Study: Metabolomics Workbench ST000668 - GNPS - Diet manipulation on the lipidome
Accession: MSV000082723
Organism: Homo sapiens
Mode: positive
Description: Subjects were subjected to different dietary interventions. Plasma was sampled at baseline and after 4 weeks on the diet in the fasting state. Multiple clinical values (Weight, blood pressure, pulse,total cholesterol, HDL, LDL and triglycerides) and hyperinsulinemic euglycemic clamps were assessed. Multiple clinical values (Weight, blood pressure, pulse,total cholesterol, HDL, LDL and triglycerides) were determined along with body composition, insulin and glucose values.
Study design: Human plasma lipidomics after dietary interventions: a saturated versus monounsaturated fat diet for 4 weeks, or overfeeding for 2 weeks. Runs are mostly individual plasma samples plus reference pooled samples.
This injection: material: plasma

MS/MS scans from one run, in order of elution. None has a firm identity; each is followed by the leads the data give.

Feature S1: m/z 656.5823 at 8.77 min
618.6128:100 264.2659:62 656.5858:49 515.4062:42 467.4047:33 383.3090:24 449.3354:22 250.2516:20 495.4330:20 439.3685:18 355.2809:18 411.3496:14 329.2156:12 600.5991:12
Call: The ion is C39H78NO6+. This scan alone may not settle the call. Much of the strong signal is not assigned to this ion.

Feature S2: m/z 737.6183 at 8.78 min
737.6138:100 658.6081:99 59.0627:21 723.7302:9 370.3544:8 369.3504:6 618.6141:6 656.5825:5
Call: Tentative composition C47H81N2O4+. Another ion of the same compound would help confirm this.

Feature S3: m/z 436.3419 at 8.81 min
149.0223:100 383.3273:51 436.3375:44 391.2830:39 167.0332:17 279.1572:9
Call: Tentative composition C26H46NO4+.
Peak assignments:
  149.0223 C8H5O3+
  167.0332 C8H7O4+
  279.1572 C16H23O4+
  391.2830 C24H39O4+
  436.3375 precursor

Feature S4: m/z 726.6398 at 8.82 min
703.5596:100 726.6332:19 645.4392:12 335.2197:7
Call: Tentative composition C47H84NO4+. This scan alone may not settle the call. Much of the strong signal is not assigned to this ion.

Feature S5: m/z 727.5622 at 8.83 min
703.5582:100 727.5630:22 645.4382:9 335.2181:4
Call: Tentative composition C47H76NaO4+. Another ion of the same compound would help confirm this.

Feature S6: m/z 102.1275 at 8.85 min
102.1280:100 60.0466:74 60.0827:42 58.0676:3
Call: Tentative composition C6H16N+.

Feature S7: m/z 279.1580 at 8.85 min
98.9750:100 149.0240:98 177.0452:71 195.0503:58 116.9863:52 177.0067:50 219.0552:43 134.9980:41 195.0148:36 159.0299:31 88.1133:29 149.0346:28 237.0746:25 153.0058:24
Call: The ion is C16H23O4+. This scan alone may not settle the call. Much of the strong signal is not assigned to this ion.

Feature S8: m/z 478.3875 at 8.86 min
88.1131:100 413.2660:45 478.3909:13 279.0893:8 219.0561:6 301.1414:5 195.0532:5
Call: Tentative composition C29H52NO4+. This scan alone may not settle the call.
Peak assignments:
  88.1131 C5H14N+
  478.3909 precursor

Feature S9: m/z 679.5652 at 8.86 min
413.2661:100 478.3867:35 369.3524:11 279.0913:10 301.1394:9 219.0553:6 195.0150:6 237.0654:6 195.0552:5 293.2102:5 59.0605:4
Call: The ion is C45H75O4+. Class: Steroids and steroid derivatives. This scan alone may not settle the call.
Peak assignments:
  293.2102 C18H29O3+
  369.3524 C27H45+
  413.2661 C26H37O4+

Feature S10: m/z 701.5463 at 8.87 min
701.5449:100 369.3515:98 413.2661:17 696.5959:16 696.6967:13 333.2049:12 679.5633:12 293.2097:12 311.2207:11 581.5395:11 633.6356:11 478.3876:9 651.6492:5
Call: Tentative composition C45H74NaO4+. Another ion of the same compound would help confirm this.
Peak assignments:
  369.3515 C27H45+
  701.5449 precursor

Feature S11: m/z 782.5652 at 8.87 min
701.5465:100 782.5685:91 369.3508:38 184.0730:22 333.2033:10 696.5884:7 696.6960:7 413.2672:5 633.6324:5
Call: Tentatively the lipid PC 36:4 (C44H80NO8P, [M+H]+). This scan alone may not settle the call.
Peak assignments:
  184.0730 C5H15NO4P+
  333.2033 C20H29O4+
  369.3508 C27H45+
  701.5465 C40H78O7P+
  782.5685 precursor

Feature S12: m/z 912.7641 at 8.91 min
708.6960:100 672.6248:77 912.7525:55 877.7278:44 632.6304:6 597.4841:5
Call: Tentative composition C57H102NO7+. This scan alone may not settle the call.
Peak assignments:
  597.4841 C39H65O4+
  632.6304 C42H82NO2+
  877.7278 C57H97O6+

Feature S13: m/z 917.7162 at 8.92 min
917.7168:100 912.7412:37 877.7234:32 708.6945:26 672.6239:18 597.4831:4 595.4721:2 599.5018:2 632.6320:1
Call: Tentative composition C57H98NaO7+. Another ion of the same compound would help confirm this.

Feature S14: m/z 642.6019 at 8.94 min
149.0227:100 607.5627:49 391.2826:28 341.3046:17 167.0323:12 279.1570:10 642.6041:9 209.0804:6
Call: The ion is C39H80NO5+.

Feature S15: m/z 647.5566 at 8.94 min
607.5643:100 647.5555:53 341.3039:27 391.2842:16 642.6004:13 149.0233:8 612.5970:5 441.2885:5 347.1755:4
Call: Tentative composition C39H76NaO5+.
Peak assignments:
  341.3039 C21H41O3+
  647.5555 precursor

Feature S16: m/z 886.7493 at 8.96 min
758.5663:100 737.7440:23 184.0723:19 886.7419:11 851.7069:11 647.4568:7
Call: Tentative composition C55H100NO7+. This scan alone may not settle the call. Much of the strong signal is not assigned to this ion.

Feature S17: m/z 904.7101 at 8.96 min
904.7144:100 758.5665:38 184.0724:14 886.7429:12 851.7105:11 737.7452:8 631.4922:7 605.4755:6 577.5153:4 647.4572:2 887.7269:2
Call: Tentative composition C54H99NO7P+.

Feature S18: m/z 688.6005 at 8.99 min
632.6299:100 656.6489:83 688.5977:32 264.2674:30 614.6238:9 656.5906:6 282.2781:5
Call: Tentative composition C42H83KNO3+. Another ion of the same compound would help confirm this.
Peak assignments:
  264.2674 C18H34N+
  282.2781 C18H36NO+
  614.6238 C42H80NO+
  632.6299 C42H82NO2+
  688.5977 precursor

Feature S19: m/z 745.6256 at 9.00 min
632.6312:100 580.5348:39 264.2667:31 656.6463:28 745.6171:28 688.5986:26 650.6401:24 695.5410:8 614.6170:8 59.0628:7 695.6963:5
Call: Tentative composition C42H86N2O6P+. This scan alone may not settle the call.

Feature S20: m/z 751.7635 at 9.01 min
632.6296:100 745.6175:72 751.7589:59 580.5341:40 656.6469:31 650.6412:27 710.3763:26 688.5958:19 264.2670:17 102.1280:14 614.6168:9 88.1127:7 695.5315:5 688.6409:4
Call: Fragments with one fitting formula: 102.1280 C6H16N+, 88.1127 C5H14N+. Formula: undetermined. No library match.

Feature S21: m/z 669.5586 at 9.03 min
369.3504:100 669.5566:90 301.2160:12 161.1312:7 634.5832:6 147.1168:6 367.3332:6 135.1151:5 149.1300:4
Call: [M+H]+ of C47H72O2; a weak lead is CC(C=CC1=C(C)CCCC1(C)C)=CC=CC(C)=CC(=O)OC1CCC2(C)C(=CCC3C2CCC2(C)C(C(C)CCCC(C)C)CCC32)C1 or something close to it.
Possible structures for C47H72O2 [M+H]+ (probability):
  26% CC(C=CC1=C(C)CCCC1(C)C)=CC=CC(C)=CC(=O)OC1CCC2(C)C(=CCC3C2CCC2(C)C(C(C)CCCC(C)C)CCC32)C1
  11% CC(C=CC1=C(C)CCCC1(C)C)=CC=CC(C)=CC(=O)OC1CCC2(C)C(=CCC3C4CC(C(C)CCCC(C)C)CC4(C)CCC32)C1
  63% none of these
Peak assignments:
  147.1168 C11H15+
  161.1312 C12H17+
  301.2160 C20H29O2+
  367.3332 C27H43+
  369.3504 C27H45+
  669.5566 precursor

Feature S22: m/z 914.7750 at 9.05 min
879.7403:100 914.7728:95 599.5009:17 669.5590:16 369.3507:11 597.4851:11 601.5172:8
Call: Tentative composition C57H104NO7+.
Peak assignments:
  369.3507 C27H45+
  597.4851 C39H65O4+
  599.5009 C39H67O4+
  601.5172 C39H69O4+
  879.7403 C57H99O6+
  914.7728 precursor

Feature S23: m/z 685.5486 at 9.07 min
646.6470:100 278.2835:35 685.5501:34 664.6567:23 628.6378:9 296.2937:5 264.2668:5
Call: Tentative composition C45H74NaO3+. This scan alone may not settle the call. Much of the strong signal is not assigned to this ion.

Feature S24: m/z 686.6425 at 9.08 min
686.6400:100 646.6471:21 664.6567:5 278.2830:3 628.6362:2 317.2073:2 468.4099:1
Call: Likely the lipid Cer 43:1;O2 (C43H85NO3, [M+Na]+). Another ion of the same compound would help confirm this.

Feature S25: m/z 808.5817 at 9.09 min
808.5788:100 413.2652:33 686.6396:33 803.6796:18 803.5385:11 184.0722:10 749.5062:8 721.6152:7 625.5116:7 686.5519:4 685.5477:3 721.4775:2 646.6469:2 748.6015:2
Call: Tentative composition C44H84NNaO8P+. Class: Glycerophospholipids.
Peak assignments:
  646.6469 C43H84NO2+
  721.4775 C39H71NaO8P+
  749.5062 C41H75NaO8P+
  808.5788 precursor

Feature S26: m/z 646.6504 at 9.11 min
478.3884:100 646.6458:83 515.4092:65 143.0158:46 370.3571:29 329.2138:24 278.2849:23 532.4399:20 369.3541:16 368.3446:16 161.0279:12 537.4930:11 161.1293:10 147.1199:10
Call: Tentative composition C43H84NO2+. Much of the strong signal is not assigned to this ion.

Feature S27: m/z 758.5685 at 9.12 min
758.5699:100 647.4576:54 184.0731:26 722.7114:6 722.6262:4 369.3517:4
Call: The ion is C42H81NO8P+. This scan alone may not settle the call.

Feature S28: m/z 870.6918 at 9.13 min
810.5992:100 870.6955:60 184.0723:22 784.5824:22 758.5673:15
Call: Tentative composition C50H97NO8P+.

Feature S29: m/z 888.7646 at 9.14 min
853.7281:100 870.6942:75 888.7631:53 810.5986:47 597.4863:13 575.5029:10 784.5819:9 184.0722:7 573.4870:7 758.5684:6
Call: The ion is C55H102NO7+. This scan alone may not settle the call.
